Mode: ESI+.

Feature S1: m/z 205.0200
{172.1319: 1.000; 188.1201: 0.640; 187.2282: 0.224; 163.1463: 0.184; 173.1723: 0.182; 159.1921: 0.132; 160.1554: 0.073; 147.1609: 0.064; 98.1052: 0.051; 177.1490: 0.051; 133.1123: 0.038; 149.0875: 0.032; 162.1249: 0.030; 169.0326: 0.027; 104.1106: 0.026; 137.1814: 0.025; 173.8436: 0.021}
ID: Formula: undetermined. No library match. RT = 2.6 min

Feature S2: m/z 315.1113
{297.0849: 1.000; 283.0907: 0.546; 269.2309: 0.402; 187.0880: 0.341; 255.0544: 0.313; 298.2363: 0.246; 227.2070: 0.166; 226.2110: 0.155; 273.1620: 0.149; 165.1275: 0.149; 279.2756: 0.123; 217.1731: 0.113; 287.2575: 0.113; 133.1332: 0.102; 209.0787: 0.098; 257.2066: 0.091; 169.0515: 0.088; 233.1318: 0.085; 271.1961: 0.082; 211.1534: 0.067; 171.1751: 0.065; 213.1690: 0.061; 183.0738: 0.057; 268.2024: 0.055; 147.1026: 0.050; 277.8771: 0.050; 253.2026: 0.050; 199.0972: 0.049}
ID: By mass alone: 169.0515 C9H5N4+, 165.1275 C11H17O+, 133.1332 C6H17N2O+. Formula: undetermined. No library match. RT = 3.0 min

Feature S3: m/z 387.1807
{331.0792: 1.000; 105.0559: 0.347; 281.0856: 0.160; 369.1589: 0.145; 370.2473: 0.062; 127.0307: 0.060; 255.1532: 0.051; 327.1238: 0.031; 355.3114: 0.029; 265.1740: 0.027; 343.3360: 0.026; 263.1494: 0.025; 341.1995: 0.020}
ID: Tentative composition C22H27O6+. A better scan would help confirm this. Some main peaks are unassigned, so the spectrum may be mixed. RT = 3.7 min

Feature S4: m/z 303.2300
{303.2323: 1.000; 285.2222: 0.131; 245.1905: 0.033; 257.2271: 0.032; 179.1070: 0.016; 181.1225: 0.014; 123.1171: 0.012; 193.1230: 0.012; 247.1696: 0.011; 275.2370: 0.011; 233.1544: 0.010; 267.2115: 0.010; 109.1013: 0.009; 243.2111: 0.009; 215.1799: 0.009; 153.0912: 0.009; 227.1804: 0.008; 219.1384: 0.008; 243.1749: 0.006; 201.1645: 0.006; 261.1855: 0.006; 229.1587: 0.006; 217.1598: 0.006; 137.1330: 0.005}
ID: Tentative composition C20H31O2+. (p = 0.80). RT = 6.6 min.
Peak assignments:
- 303.2323 C20H31O2+ precursor
- 285.2222 C20H29O+ (H2O lost)
- 275.2370 C19H31O+ (CO lost)
- 267.2115 C20H27+ (2 H2O lost)
- 261.1855 C17H25O2+ (C3H6 lost)
- 257.2271 C19H29+ (CH2O2 lost)
- 247.1696 C16H23O2+ (C4H8 lost)
- 245.1905 C17H25O+ (C3H6O lost)
- 243.2111 C18H27+ (C2H4O2 lost)
- 243.1749 C17H23O+ (C3H8O lost)
- 233.1544 C15H21O2+ (C5H10 lost)
- 229.1587 C16H21O+ (C4H10O lost)
- 227.1804 C17H23+ (C3H8O2 lost)
- 219.1384 C14H19O2+ (C6H12 lost)
- 217.1598 C15H21O+ (C5H10O lost)
- 215.1799 C16H23+ (C4H8O2 lost)
- 201.1645 C15H21+
- 193.1230 C12H17O2+
- 181.1225 C11H17O2+
- 179.1070 C11H15O2+
- 153.0912 C9H13O2+
- 123.1171 C9H15+
- 109.1013 C8H13+

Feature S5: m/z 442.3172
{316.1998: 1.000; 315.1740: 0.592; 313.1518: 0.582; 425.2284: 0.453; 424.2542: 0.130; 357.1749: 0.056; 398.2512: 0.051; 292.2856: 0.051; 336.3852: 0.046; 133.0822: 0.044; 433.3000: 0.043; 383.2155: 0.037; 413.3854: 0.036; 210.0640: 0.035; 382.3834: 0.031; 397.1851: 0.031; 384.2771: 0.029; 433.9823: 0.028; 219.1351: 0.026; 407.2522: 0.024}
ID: Composition C24H44NO6+; not identified further. A better scan would help confirm this. Some main peaks are unassigned, so the spectrum may be mixed. RT = 6.8 min

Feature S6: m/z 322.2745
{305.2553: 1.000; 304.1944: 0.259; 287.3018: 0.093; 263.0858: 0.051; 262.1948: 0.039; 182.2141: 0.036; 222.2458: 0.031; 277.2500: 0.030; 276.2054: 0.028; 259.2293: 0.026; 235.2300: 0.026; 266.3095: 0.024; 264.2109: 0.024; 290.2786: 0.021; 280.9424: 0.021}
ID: Tentative composition C20H36NO2+. Some main peaks are unassigned, so the spectrum may be mixed. RT = 6.9 min

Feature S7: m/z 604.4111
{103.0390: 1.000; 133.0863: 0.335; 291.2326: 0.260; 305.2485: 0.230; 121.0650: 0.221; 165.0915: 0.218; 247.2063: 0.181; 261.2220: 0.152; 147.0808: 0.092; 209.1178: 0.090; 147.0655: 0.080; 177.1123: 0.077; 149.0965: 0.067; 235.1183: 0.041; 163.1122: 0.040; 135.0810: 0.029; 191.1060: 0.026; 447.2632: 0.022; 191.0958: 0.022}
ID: By mass alone: 149.0965 C10H13O+, 147.0655 C6H11O4+, 133.0863 C6H13O3+, 121.0650 C8H9O+, 103.0390 C4H7O3+. Commonly read as 133.0863 (polyethylene glycol unit), though other structures fit. Ranked ion formulas (unconfirmed): C37H54N3O4+ (93% of fragment height). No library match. RT = 6.9 min

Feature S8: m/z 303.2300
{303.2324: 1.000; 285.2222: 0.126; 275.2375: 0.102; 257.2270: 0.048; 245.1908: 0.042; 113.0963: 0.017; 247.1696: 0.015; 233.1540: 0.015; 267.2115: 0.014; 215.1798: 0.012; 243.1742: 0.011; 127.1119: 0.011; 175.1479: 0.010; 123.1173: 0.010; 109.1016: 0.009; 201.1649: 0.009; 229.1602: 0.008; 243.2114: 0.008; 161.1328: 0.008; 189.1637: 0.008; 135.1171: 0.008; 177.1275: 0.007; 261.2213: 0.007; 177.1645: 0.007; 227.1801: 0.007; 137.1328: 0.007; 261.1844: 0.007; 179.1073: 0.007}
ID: Tentative composition C20H31O2+. (p = 0.80). RT = 7.1 min.
Peak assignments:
- 303.2324 C20H31O2+ precursor
- 285.2222 C20H29O+ (H2O lost)
- 275.2375 C19H31O+ (CO lost)
- 267.2115 C20H27+ (2 H2O lost)
- 261.2213 C18H29O+ (C2H2O lost)
- 257.2270 C19H29+ (CH2O2 lost)
- 247.1696 C16H23O2+ (C4H8 lost)
- 245.1908 C17H25O+ (C3H6O lost)
- 243.2114 C18H27+ (C2H4O2 lost)
- 243.1742 C17H23O+ (C3H8O lost)
- 233.1540 C15H21O2+ (C5H10 lost)
- 229.1602 C16H21O+ (C4H10O lost)
- 227.1801 C17H23+ (C3H8O2 lost)
- 215.1798 C16H23+ (C4H8O2 lost)
- 201.1649 C15H21+
- 189.1637 C14H21+
- 179.1073 C11H15O2+
- 177.1645 C13H21+
- 177.1275 C12H17O+
- 175.1479 C13H19+
- 161.1328 C12H17+
- 137.1328 C10H17+
- 135.1171 C10H15+
- 127.1119 C8H15O+
- 123.1173 C9H15+
- 113.0963 C7H13O+
- 109.1016 C8H13+

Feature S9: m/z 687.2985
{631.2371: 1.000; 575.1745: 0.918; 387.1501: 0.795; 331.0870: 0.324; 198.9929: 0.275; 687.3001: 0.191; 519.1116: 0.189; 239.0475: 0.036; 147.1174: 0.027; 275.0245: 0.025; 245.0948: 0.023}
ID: Mass differences fit C4H8 to 631.2371. Ranked ion formulas (unconfirmed): C27H53NaO16P+ (100% of fragment height). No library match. RT = 9.9 min

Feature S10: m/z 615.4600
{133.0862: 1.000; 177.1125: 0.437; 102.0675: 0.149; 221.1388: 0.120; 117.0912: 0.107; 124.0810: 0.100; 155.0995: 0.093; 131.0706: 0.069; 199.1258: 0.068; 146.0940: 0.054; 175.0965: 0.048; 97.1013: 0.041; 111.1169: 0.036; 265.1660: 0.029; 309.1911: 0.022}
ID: By mass alone: 133.0862 C6H13O3+, 131.0706 C6H11O3+, 117.0912 C6H13O2+. Commonly read as 133.0862 (polyethylene glycol unit), though other structures fit. Formula: undetermined. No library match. RT = 10.3 min

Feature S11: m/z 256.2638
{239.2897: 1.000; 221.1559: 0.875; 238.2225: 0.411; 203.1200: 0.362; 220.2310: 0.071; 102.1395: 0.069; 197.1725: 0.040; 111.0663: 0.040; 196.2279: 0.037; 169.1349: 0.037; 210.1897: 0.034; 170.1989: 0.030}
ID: Tentative composition C16H34NO+. A better scan would help confirm this. RT = 11.5 min

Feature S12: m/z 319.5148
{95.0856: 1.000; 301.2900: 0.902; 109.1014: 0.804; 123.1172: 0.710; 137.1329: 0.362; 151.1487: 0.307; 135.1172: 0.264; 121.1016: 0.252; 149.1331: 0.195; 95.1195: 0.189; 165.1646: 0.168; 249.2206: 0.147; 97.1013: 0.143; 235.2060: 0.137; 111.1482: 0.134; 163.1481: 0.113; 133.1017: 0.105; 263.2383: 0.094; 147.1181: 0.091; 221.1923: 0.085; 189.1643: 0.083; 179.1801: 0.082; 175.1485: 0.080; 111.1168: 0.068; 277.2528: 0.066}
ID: By mass alone: 111.1168 C8H15+, 109.1014 C8H13+, 97.1013 C7H13+, 95.0856 C7H11+. Formula: undetermined. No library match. RT = 11.9 min

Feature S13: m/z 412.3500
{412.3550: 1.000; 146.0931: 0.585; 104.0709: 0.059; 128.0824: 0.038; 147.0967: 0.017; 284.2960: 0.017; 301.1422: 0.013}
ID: By mass alone: 128.0824 C5H10N3O+, 104.0709 C4H10NO2+. Formula: undetermined. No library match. RT = 12.0 min

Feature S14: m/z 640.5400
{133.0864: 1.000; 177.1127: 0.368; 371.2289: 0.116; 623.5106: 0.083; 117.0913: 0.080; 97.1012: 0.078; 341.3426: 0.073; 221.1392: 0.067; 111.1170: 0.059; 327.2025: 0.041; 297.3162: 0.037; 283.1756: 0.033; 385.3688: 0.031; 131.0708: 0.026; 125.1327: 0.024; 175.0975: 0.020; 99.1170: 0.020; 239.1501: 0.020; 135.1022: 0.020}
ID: [M+NH4]+ of C34H70O9; a weak lead is CCCCCCCCCCCCCCCCCCOCCOCCOCCOCCOCCOCCOCCOCCO or something close to it. (p = 0.51). RT = 12.4 min.
Chance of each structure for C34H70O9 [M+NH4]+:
- CCCCCCCCCCCCCCCCCCOCCOCCOCCOCCOCCOCCOCCOCCO 0.51
- other 0.49
Peak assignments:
- 623.5106 C34H71O9+ (NH3 lost)
- 371.2289 C16H35O9+
- 341.3426 C22H45O2+
- 327.2025 C14H31O8+
- 117.0913 C6H13O2+
- 111.1170 C8H15+
- 97.1012 C7H13+

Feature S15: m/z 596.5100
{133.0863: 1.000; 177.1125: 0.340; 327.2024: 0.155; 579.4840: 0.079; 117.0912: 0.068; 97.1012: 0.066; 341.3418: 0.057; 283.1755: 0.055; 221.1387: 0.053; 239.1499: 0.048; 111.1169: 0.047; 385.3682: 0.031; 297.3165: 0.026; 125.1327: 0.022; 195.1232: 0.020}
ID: [M+NH4]+ of C32H66O8; a weak lead is CCCCCCCCCCCCCCCCCCOCCOCCOCCOCCOCCOCCOCCO or something close to it. Likely class: Organooxygen compounds. (p = 0.67). RT = 12.7 min.
Chance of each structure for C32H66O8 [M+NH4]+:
- CCCCCCCCCCCCCCCCCCOCCOCCOCCOCCOCCOCCOCCO 0.67
- other 0.33
Peak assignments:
- 579.4840 C32H67O8+ (NH3 lost)
- 327.2024 C14H31O8+
- 283.1755 C12H27O7+
- 239.1499 C10H23O6+
- 117.0912 C6H13O2+
- 111.1169 C8H15+
- 97.1012 C7H13+

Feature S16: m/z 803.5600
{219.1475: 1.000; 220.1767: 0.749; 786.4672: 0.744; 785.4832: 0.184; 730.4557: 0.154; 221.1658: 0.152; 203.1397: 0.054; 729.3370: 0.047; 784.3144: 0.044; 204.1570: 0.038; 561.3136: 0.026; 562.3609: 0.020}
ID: Tentative composition C48H73N4O6+. The selected precursor is its M+2 isotope peak. RT = 14.2 min

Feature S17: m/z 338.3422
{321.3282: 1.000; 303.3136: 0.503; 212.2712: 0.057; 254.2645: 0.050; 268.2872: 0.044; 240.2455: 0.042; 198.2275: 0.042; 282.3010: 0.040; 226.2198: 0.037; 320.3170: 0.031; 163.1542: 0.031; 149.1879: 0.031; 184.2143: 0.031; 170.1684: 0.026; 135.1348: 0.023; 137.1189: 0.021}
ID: Composition C22H44NO+; not identified further. A better scan would help confirm this. Some main peaks are unassigned, so the spectrum may be mixed. RT = 15.3 min

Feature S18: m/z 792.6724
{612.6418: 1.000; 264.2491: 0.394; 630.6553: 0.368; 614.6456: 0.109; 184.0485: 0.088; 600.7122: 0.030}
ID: Composition C48H90NO7+; not identified further. A better scan would help confirm this. RT = 19.6 min

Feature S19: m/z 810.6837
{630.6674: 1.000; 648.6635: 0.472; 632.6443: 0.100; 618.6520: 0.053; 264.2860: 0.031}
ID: Likely the lipid HexCer 42:1;O3 (C48H93NO9, [M+H-H2O]+). (p = 0.74). RT = 24.1 min

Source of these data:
Acquired on: LTQ Velos ETD
Run type: pooled QC
Method: LC-MS/MS lipidomics, positive mode
Project: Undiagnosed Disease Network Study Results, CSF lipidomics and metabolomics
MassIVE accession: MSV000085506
